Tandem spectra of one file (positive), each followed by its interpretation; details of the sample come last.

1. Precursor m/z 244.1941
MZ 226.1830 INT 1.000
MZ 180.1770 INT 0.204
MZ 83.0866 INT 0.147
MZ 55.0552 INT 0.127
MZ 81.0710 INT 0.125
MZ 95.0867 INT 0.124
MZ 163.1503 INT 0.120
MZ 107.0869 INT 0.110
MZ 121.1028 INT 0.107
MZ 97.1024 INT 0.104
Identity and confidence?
Precursor loses H2O to 226.1830, CH2O2 + H2O to 180.1770. No confident formula. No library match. Observed at 5.6 min.

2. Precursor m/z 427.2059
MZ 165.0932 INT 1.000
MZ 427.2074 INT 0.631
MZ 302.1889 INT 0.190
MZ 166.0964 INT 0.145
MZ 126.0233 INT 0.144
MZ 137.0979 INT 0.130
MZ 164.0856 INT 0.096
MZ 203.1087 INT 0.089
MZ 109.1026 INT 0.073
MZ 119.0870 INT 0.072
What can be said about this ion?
Ion formula probably C20H31N2O8+. The call may need more than this one scan. Much of the strong signal is not assigned to this ion. Observed at 5.6 min.

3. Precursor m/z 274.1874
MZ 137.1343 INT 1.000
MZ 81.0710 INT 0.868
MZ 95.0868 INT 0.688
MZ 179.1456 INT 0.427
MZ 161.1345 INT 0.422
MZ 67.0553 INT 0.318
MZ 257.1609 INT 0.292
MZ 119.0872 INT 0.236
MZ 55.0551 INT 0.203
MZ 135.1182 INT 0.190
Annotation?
Precursor loses NH3 to 257.1609. Low-mass fragments fit 67.0553 C5H7+, 55.0551 C4H7+. No confident formula. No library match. Observed at 5.6 min.

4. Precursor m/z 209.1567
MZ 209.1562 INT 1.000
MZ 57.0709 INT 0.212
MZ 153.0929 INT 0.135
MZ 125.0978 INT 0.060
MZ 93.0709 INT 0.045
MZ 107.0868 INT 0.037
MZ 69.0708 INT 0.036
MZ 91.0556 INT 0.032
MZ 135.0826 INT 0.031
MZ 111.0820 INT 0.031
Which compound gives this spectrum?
Precursor loses C4H8 to 153.0929. Low-mass fragments fit 107.0868 C8H11+. No confident formula. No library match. Observed at 5.6 min.

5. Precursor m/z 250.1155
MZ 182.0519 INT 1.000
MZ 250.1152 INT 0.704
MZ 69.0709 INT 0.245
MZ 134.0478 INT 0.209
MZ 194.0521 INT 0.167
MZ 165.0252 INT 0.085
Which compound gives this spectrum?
Precursor loses C4H8 to 194.0521, C5H8 to 182.0519. Low-mass fragments fit 69.0709 C5H9+. No confident formula. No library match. Observed at 5.6 min.

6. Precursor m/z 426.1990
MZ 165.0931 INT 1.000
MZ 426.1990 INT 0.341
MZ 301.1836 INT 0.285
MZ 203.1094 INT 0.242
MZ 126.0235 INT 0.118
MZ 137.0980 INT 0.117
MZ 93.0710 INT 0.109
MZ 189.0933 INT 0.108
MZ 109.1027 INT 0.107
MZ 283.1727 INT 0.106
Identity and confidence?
Low-mass fragments fit 93.0710 C7H9+. No confident formula. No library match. Observed at 5.6 min.

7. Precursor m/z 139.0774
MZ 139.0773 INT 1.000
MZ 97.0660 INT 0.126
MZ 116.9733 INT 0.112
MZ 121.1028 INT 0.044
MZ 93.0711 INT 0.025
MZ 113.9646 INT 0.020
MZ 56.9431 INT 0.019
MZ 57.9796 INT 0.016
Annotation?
Precursor loses C2H2O to 97.0660, CH2O2 to 93.0711. Low-mass fragments fit 97.0660 C6H9O+, 93.0711 C7H9+. No confident formula. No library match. Observed at 5.6 min.

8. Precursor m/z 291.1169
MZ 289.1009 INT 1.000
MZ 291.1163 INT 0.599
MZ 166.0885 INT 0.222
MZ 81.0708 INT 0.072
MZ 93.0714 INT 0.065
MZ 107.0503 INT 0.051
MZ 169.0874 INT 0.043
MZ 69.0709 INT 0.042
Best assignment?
Ion formula probably C15H19N2O2S+. Observed at 5.6 min.

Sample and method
Species: Mus musculus
Acquired on: Q Exactive
Data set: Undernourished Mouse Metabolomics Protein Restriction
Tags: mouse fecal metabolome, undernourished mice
